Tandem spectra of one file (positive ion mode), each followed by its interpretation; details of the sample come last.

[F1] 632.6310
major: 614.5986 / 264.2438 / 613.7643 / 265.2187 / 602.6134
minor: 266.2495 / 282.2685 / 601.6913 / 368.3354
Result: Likely inorganic or metal-containing ion. Retention time: 24.3 min.

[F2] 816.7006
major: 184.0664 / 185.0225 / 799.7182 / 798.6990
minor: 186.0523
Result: Best ion formula, uncertain: C47H96N2O6P+. The selected precursor is its M+1 isotope peak. Retention time: 24.1 min.

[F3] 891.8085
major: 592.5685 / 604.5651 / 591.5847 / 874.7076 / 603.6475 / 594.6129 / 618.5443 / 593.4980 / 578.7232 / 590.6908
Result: Best ion formula, uncertain: C55H107N2O6+. This ion alone may not settle the call. Retention time: 28.0 min.

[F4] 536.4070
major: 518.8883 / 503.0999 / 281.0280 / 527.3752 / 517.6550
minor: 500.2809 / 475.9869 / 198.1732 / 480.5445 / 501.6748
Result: Ion formula C28H59NO6P+; adduct and structure open. A better scan would help confirm this. Some main peaks are unassigned, so the spectrum may be mixed. Retention time: 10.1 min.

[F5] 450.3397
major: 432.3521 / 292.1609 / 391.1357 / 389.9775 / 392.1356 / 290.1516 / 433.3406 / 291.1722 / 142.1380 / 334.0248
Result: Best ion formula, uncertain: C26H45N2O4+. The selected precursor is its M+1 isotope peak. Retention time: 32.8 min.

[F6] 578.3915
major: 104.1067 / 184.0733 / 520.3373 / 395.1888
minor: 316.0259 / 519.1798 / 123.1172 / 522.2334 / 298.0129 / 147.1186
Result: By mass alone: 123.1172 C9H15+, 104.1067 C5H14NO+. No confident formula. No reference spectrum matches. Retention time: 6.7 min.

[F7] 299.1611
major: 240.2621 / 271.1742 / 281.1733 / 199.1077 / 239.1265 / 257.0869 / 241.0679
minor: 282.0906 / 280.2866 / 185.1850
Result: Ion formula C17H24NaO3+; adduct and structure open. This ion alone may not settle the call. Some main peaks are unassigned, so the spectrum may be mixed. Retention time: 5.3 min.

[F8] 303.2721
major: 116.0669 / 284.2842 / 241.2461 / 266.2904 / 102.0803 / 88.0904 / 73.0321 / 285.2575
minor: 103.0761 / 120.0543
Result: Best ion formula, uncertain: C17H36NO3+. The selected precursor is its M+1 isotope peak. Retention time: 6.0 min.

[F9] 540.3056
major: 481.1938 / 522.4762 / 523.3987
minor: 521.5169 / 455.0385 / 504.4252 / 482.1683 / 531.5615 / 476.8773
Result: Ion formula C26H48NNaO7P+; adduct and structure open. A better scan would help confirm this. Some main peaks are unassigned, so the spectrum may be mixed. Retention time: 6.3 min.

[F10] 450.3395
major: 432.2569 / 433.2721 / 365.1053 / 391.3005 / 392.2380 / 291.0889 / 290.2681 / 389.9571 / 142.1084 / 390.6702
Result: Best ion formula, uncertain: C26H45N2O4+. The selected precursor is its M+1 isotope peak. Retention time: 31.7 min.

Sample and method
Source: Homo sapiens
Study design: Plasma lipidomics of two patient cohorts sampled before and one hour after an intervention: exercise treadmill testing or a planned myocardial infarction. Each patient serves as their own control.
Extract: modified Folch chloroform/methanol
Method: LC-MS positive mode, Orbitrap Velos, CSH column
Material: plasma
Data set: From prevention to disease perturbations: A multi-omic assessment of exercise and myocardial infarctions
